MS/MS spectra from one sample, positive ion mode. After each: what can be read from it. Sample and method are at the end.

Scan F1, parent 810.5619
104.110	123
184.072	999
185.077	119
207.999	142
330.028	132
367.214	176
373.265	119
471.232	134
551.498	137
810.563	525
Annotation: Tentative composition C45H81NO9P+. Class: Glycerophospholipids. RT = 500 s.
Peaks:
- 184.072 C5H15NO4P+
- 207.999 C5H7NO6P+
- 810.563 precursor

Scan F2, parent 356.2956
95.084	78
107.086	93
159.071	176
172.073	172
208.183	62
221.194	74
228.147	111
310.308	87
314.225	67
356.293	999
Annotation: By mass alone: 107.086 C8H11+. RT = 520 s

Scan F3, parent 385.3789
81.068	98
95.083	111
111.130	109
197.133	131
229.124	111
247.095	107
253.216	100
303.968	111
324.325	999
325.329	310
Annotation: Unassigned. RT = 474 s

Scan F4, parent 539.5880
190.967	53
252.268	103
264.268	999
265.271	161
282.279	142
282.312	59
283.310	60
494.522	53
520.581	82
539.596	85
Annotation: Candidate ion formulas, none certain: C35H75N2O+ (score 0.17, explains 43%). RT = 785 s

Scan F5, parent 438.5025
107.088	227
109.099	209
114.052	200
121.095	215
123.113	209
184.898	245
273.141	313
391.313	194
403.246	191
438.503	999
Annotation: Tentative composition C30H64N+. Much of the strong signal is not assigned to this ion. RT = 696 s

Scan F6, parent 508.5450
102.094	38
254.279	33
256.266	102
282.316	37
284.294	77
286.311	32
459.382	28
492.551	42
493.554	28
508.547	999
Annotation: Tentative composition C34H70NO+. RT = 638 s

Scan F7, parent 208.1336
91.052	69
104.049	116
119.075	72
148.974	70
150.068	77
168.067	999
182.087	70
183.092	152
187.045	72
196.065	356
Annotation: Tentative composition C12H18NO2+. Much of the strong signal is not assigned to this ion. RT = 214 s

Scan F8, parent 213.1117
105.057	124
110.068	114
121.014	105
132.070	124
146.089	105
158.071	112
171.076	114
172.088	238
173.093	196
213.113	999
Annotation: Tentative composition C12H13N4+. The call may need more than this one scan. RT = 796 s

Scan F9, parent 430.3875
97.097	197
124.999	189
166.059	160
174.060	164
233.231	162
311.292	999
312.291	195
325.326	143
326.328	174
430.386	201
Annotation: Candidate ion formulas, none certain: C25H52NO4+ (score 0.10, explains 26%). RT = 493 s

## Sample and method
Organism: Pseudomonas aeruginosa
Mass spectrometer: maXis
Run details: strain: PACF09; treatment: no bicarbonate (control)
Project: Bicarbonate and Pseudomonas 3D
